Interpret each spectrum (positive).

dict(spectrum_id="F1", parent_mz=700.3681, msms=[(700.3774, 5, "C36H55NNaO11+ precursor"), (614.3647, 5), (613.3899, 22), (612.3870, 43, "C34H55NNaO7+ (C2O4 lost)"), (526.3384, 5), (525.3383, 31), (524.3348, 100, "C30H47NNaO5+"), (453.2787, 2), (452.2776, 8, "C26H39NNaO4+"), (134.0967, 9, "C9H12N+"), (115.0756, 5, "C6H11O2+"), (105.0704, 4), (89.0606, 4, "C4H9O2+")])
Annotation: Best ion formula, uncertain: C36H55NNaO11+. Another ion of the same compound would help confirm this. (p = 0.68). RT 678 s.

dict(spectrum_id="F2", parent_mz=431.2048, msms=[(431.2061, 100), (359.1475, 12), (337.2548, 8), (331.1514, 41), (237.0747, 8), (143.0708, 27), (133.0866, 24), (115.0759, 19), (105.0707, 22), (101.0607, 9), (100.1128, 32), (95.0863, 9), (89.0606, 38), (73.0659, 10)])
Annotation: By mass alone: 105.0707 C8H9+, 101.0607 C5H9O2+, 100.1128 C6H14N+, 95.0863 C7H11+, 89.0606 C4H9O2+, 73.0659 C4H9O+. RT 678 s.

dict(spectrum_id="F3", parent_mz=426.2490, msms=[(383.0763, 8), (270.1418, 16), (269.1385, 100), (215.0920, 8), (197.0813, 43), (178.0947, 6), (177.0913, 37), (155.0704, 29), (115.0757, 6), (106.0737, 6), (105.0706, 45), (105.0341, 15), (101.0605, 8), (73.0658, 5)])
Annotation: By mass alone: 105.0706 C8H9+, 101.0605 C5H9O2+, 73.0658 C4H9O+. RT 678 s.

dict(spectrum_id="F4", parent_mz=520.3284, msms=[(414.3011, 60, "C26H40NO3+"), (339.2648, 37), (335.2367, 40), (321.2571, 24, "C24H33+"), (157.0497, 24, "C7H9O4+"), (151.0391, 98, "C8H7O3+"), (143.0706, 68), (115.0758, 52, "C6H11O2+"), (107.0498, 71, "C7H7O+"), (105.0706, 28, "C8H9+"), (101.0604, 100, "C5H9O2+"), (89.0606, 34), (76.0402, 30, "C2H6NO2+"), (73.0658, 56, "C4H9O+")])
Annotation: C29H46NO7+; most likely C29H45NO7 as [M+H]+. No structure assigned. A better scan would help confirm this. (p = 0.74). RT 678 s.

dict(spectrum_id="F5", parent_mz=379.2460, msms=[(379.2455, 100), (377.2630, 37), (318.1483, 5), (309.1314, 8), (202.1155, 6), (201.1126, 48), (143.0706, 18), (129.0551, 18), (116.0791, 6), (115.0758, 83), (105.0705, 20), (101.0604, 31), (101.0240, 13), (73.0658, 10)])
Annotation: By mass alone: 105.0705 C8H9+, 101.0604 C5H9O2+, 101.0240 C4H5O3+, 73.0658 C4H9O+. RT 679 s.

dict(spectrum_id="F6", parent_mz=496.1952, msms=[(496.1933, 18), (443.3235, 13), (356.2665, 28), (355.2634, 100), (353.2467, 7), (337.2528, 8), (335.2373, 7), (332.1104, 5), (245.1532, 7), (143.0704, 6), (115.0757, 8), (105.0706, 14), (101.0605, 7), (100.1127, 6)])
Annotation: The ion is C25H31NNaO8+. A better scan would help confirm this. Some main peaks are unassigned, so the spectrum may be mixed. RT 680 s.

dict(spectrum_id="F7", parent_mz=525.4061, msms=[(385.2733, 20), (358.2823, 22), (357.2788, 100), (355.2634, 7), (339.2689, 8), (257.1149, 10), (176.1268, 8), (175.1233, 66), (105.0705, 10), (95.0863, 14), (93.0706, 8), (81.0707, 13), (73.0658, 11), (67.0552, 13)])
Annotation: By mass alone: 105.0705 C8H9+, 95.0863 C7H11+, 93.0706 C7H9+, 81.0707 C6H9+, 73.0658 C4H9O+, 67.0552 C5H7+. Formula candidates: C33H53N2O3+ (85% of fragment height). RT 680 s.

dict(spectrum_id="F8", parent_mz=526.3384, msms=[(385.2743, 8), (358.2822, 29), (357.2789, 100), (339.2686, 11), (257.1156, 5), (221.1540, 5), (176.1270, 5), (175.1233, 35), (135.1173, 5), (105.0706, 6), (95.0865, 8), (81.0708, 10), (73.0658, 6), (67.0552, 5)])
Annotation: By mass alone: 135.1173 C10H15+, 105.0706 C8H9+, 95.0865 C7H11+, 81.0708 C6H9+, 73.0658 C4H9O+. RT 681 s.

dict(spectrum_id="F9", parent_mz=388.3065, msms=[(206.1985, 14), (205.1954, 100, "C15H25+"), (149.1328, 38, "C11H17+"), (143.0706, 24), (135.1173, 18, "C10H15+"), (133.0864, 18), (123.1174, 19, "C9H15+"), (121.1017, 17, "C9H13+"), (115.0760, 24, "C6H11O2+"), (109.1017, 55, "C8H13+"), (105.0706, 19, "C8H9+"), (95.0863, 40, "C7H11+"), (89.0606, 29), (69.0709, 15, "C5H9+")])
Annotation: C21H42NO5+; most likely C21H38O5 as [M+NH4]+. No structure assigned. (p = 0.84). RT 681 s.

dict(spectrum_id="F10", parent_mz=376.2599, msms=[(376.2596, 100, "C21H34N3O3+ precursor"), (302.1868, 5, "C17H24N3O2+ (C4H10O lost)"), (293.1855, 5, "C16H25N2O3+ (C5H9N lost)"), (289.1770, 3), (201.1126, 11), (155.0705, 3, "C8H11O3+"), (143.0706, 5), (139.0758, 3, "C8H11O2+"), (129.0553, 4, "C6H9O3+"), (115.0758, 19, "C6H11O2+"), (105.0705, 4, "C8H9+"), (101.0605, 9, "C5H9O2+"), (101.0240, 3, "C4H5O3+"), (73.0658, 3, "C4H9O+")])
Annotation: C21H34N3O3+; most likely C21H33N3O3 as [M+H]+. No structure assigned. (p = 0.83). RT 682 s.
Chance of each structure for C21H33N3O3 [M+H]+: CC(C)(C)C(=O)Nc1cc(NC(=O)C(C)(C)C)cc(NC(=O)C(C)(C)C)c1: 0.13 | something else: 0.87

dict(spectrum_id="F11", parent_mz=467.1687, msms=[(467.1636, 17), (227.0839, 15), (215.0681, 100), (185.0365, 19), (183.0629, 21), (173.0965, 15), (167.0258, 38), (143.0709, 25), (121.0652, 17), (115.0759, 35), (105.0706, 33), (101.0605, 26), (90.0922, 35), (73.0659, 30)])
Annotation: By mass alone: 105.0706 C8H9+, 101.0605 C5H9O2+, 90.0922 C4H12NO+, 73.0659 C4H9O+. RT 682 s.

dict(spectrum_id="F12", parent_mz=371.2585, msms=[(371.2581, 80, "C24H35O3+ precursor"), (355.2637, 100), (353.2471, 56, "C24H33O2+ (H2O lost)"), (335.2367, 25, "C24H31O+ (2 H2O lost)"), (143.0706, 87), (135.1174, 39, "C10H15+"), (130.0449, 25), (115.0757, 58, "C6H11O2+"), (109.1019, 32, "C8H13+"), (105.0706, 69, "C8H9+"), (101.0604, 46, "C5H9O2+"), (95.0864, 46, "C7H11+"), (89.0607, 33), (81.0709, 46, "C6H9+")])
Annotation: The ion is C24H35O3+. (p = 0.99). RT 682 s.

dict(spectrum_id="F13", parent_mz=403.1750, msms=[(403.1726, 18, "C22H27O7+ precursor"), (261.0740, 12), (205.1954, 13), (185.1176, 12, "C10H17O3+"), (178.0946, 13), (177.0914, 100, "C11H13O2+"), (143.0707, 13), (135.0809, 14, "C9H11O+"), (129.0552, 10, "C6H9O3+"), (121.0653, 43, "C8H9O+"), (115.0758, 17, "C6H11O2+"), (105.0342, 37, "C7H5O+"), (101.0605, 27, "C5H9O2+"), (73.0658, 13, "C4H9O+")])
Annotation: C22H27O7+; most likely C22H26O7 as [M+H]+. No structure assigned. (p = 0.82). RT 683 s.

dict(spectrum_id="F14", parent_mz=496.3278, msms=[(443.3219, 10), (371.2570, 5), (356.2667, 30), (355.2634, 100, "C24H35O2+"), (353.2473, 9, "C24H33O2+"), (337.2519, 6, "C24H33O+"), (335.2382, 6, "C24H31O+"), (245.1537, 6, "C16H21O2+"), (143.0707, 5), (115.0759, 6, "C6H11O2+"), (105.0706, 12, "C8H9+"), (101.0606, 6, "C5H9O2+"), (100.1131, 4), (73.0659, 4, "C4H9O+")])
Annotation: C27H46NO7+; most likely C27H42O7 as [M+NH4]+. No structure assigned. A better scan would help confirm this. (p = 0.72). RT 683 s.
Chance of each structure for C27H42O7 [M+NH4]+: CC(=O)C(=O)OC1CCC2(C)C(C1)CC(O)C1C2CC(O)C2(C)C(C(C)CCC(=O)O)CCC12: 0.29 | something else: 0.71

dict(spectrum_id="F15", parent_mz=393.2865, msms=[(378.2650, 3), (377.2627, 26), (376.2595, 100, "C21H34N3O3+ (NH3 lost)"), (215.1279, 2), (150.0270, 3), (149.0235, 15, "C8H5O3+"), (144.0739, 3), (143.0707, 30), (115.0758, 18, "C6H11O2+"), (105.0704, 2), (101.0604, 7, "C5H9O2+"), (73.0658, 4, "C4H9O+"), (71.0865, 3)])
Annotation: Best ion formula, uncertain: C21H37N4O3+. (p = 0.64). RT 683 s.
Chance of each structure for C21H33N3O3 [M+NH4]+: CC(C)(C)C(=O)Nc1cc(NC(=O)C(C)(C)C)cc(NC(=O)C(C)(C)C)c1: 0.25 | something else: 0.75

dict(spectrum_id="F16", parent_mz=517.3531, msms=[(445.2948, 17, "C27H41O5+ (C4H8O lost)"), (428.2862, 17), (427.2840, 48, "C27H39O4+ (C4H10O2 lost)"), (354.2516, 13), (353.2477, 47, "C24H33O2+"), (336.2406, 26), (335.2371, 100), (317.2267, 28), (283.2052, 13, "C20H27O+"), (229.1589, 15, "C16H21O+"), (227.1426, 13, "C16H19O+"), (211.1483, 21, "C16H19+"), (101.0604, 14, "C5H9O2+"), (100.1127, 12)])
Annotation: Best ion formula, uncertain: C31H49O6+. Another ion of the same compound would help confirm this. (p = 0.74). RT 684 s.

dict(spectrum_id="F17", parent_mz=606.3644, msms=[(428.2798, 25, "C26H38NO4+"), (412.2842, 14), (410.2689, 28, "C26H36NO3+"), (353.2476, 20, "C24H33O2+"), (337.2519, 14, "C24H33O+"), (336.2407, 25), (335.2371, 100, "C24H31O+"), (317.2266, 28, "C24H29+"), (253.1589, 16, "C18H21O+"), (227.1432, 19, "C16H19O+"), (158.0813, 10, "C7H12NO3+"), (101.0605, 21, "C5H9O2+"), (76.0402, 13, "C2H6NO2+"), (73.0658, 10, "C4H9O+")])
Annotation: C33H52NO9+; most likely C33H51NO9 as [M+H]+. No structure assigned. (p = 0.86). RT 685 s.

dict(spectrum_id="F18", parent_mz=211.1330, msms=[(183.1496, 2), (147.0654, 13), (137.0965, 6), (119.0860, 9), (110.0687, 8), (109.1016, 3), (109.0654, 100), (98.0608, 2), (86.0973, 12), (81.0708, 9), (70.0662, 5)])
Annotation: By mass alone: 119.0860 C9H11+, 86.0973 C5H12N+, 81.0708 C6H9+. RT 686 s.

dict(spectrum_id="F19", parent_mz=695.4124, msms=[(660.3785, 26, "C36H54NO10+ (H2O + NH3 lost)"), (482.3262, 35), (466.3317, 30, "C30H44NO3+"), (464.3171, 28, "C27H44O6+•"), (413.2890, 21), (412.2849, 89, "C26H38NO3+"), (405.0589, 30), (338.2568, 24), (337.2527, 100, "C24H33O+"), (335.2372, 50, "C24H31O+"), (319.2425, 47, "C24H31+"), (209.1306, 34, "C11H17N2O2+"), (143.0703, 23), (115.0760, 23, "C6H11O2+")])
Annotation: C36H59N2O11+; most likely C36H55NO11 as [M+NH4]+. No structure assigned. A better scan would help confirm this. (p = 0.81). RT 686 s.

dict(spectrum_id="F20", parent_mz=479.3489, msms=[(445.3143, 19), (444.3108, 57, "C27H42NO4+ (H2O + NH3 lost)"), (426.2993, 22, "C27H40NO3+ (2 H2O + NH3 lost)"), (355.2627, 21), (340.2935, 19), (339.2902, 100, "C21H39O3+"), (337.2490, 29, "C19H33N2O3+"), (143.0707, 31), (115.0758, 26, "C6H11O2+"), (101.0603, 14, "C5H9O2+"), (95.0863, 13, "C7H11+"), (90.0559, 25, "C3H8NO2+"), (73.0658, 15, "C4H9O+"), (69.0709, 14, "C5H9+")])
Annotation: Best ion formula, uncertain: C27H47N2O5+. Another ion of the same compound would help confirm this. (p = 0.69). RT 686 s.

dict(spectrum_id="F21", parent_mz=427.2843, msms=[(427.2842, 74, "C27H39O4+ precursor"), (336.2417, 15), (335.2373, 48, "C24H31O+ (C3H8O3 lost)"), (317.2271, 20, "C24H29+"), (197.0814, 16, "C10H13O4+"), (143.0708, 18), (129.0551, 19, "C6H9O3+"), (117.0551, 21, "C5H9O3+"), (115.0758, 21, "C6H11O2+"), (105.0706, 81, "C8H9+"), (101.0606, 52, "C5H9O2+"), (100.1129, 100), (73.0658, 28, "C4H9O+"), (59.0503, 27, "C3H7O+")])
Annotation: Best ion formula, uncertain: C27H39O4+. Another ion of the same compound would help confirm this. (p = 0.83). RT 686 s.

dict(spectrum_id="F22", parent_mz=268.1544, msms=[(266.2842, 13), (227.1396, 22), (139.0758, 16, "C8H11O2+"), (136.0622, 47), (135.1172, 24, "C10H15+"), (129.0551, 20, "C6H9O3+"), (115.0759, 14, "C6H11O2+"), (109.1020, 13, "C8H13+"), (107.0863, 14, "C8H11+"), (107.0498, 46, "C7H7O+"), (105.0706, 100, "C8H9+"), (95.0862, 18, "C7H11+"), (86.0973, 17, "C5H12N+"), (81.0707, 19, "C6H9+")])
Annotation: C14H22NO4+; most likely C14H21NO4 as [M+H]+. No structure assigned. (p = 0.71). RT 687 s.

dict(spectrum_id="F23", parent_mz=623.3899, msms=[(500.3385, 9, "C30H46NO5+"), (429.2841, 11), (428.2798, 39, "C26H38NO4+"), (412.2844, 36, "C26H38NO3+"), (411.2727, 12), (410.2691, 42, "C23H38O6+•"), (353.2475, 19, "C24H33O2+"), (337.2523, 22, "C24H33O+"), (336.2407, 27), (335.2372, 100, "C24H31O+"), (317.2269, 19, "C24H29+"), (227.1437, 12, "C16H19O+"), (158.0814, 10, "C7H12NO3+"), (76.0403, 8, "C2H6NO2+")])
Annotation: C33H55N2O9+; most likely C33H51NO9 as [M+NH4]+. No structure assigned. Class: Steroids and steroid derivatives. (p = 0.84). RT 687 s.

dict(spectrum_id="F24", parent_mz=414.1910, msms=[(384.1804, 59, "C22H26NO5+ (CH2O lost)"), (240.1102, 41), (239.1067, 100, "C16H15O2+"), (213.1277, 61, "C15H17O+"), (196.0606, 47, "C9H10NO4+"), (188.0558, 37, "C7H10NO5+"), (185.1329, 35, "C14H17+"), (170.0453, 35, "C7H8NO4+"), (159.1171, 82, "C12H15+"), (154.0499, 20, "C7H8NO3+"), (143.0708, 26), (105.0705, 55, "C8H9+"), (100.1128, 21, "C6H14N+"), (89.0605, 21)])
Annotation: Best ion formula, uncertain: C23H28NO6+. (p = 0.57). RT 687 s.

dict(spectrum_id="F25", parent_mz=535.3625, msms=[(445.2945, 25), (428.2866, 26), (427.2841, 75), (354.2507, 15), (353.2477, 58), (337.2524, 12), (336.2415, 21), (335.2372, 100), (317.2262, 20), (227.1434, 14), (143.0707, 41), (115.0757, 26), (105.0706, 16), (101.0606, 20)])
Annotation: Best ion formula, uncertain: C31H51O7+. Some main peaks are unassigned, so the spectrum may be mixed. RT 687 s.

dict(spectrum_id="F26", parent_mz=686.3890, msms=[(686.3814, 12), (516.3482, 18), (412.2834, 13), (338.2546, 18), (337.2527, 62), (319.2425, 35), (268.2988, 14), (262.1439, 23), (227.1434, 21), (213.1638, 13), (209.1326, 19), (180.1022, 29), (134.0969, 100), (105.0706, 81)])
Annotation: By mass alone: 134.0969 C9H12N+, 105.0706 C8H9+. Formula candidates: C38H56NO10+ (90% of fragment height). RT 688 s.

dict(spectrum_id="F27", parent_mz=355.2628, msms=[(355.2633, 100, "C24H35O2+ precursor"), (308.9004, 21), (261.1854, 17, "C17H25O2+ (C7H10 lost)"), (161.1329, 18, "C12H17+"), (147.1173, 19, "C11H15+"), (143.0707, 51), (121.0654, 41, "C8H9O+"), (115.0759, 19, "C6H11O2+"), (109.1017, 20, "C8H13+"), (107.0861, 18, "C8H11+"), (105.0705, 49, "C8H9+"), (101.0605, 25, "C5H9O2+"), (95.0864, 20, "C7H11+"), (81.0709, 22, "C6H9+")])
Annotation: C24H35O2+; most likely C24H38O4 as [M+H-2H2O]+. No structure assigned. (p = 0.77). RT 688 s.

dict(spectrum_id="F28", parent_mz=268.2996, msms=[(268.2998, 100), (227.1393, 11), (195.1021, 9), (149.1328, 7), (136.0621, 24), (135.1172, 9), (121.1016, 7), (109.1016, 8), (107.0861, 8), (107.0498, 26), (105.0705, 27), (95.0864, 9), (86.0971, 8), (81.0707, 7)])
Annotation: C18H38N+; most likely C18H37N as [M+H]+. No structure assigned. RT 688 s.

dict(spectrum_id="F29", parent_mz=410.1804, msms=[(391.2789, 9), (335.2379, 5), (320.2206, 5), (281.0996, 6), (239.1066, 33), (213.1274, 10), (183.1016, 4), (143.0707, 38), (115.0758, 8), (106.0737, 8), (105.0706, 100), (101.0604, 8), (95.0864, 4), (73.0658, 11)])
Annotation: By mass alone: 105.0706 C8H9+, 101.0604 C5H9O2+, 73.0658 C4H9O+. RT 689 s.

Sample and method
Species: Fusarium fujikuroi
Mass spectrometer: Q Exactive
Study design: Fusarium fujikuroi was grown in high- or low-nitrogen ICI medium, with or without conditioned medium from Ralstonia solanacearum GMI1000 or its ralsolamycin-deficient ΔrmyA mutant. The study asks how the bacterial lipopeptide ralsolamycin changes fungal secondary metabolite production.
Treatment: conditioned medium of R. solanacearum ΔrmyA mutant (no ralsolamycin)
Medium: high-nitrogen ICI medium (60 mM NH4NO3)
Material: culture extract
Title: Fusarium
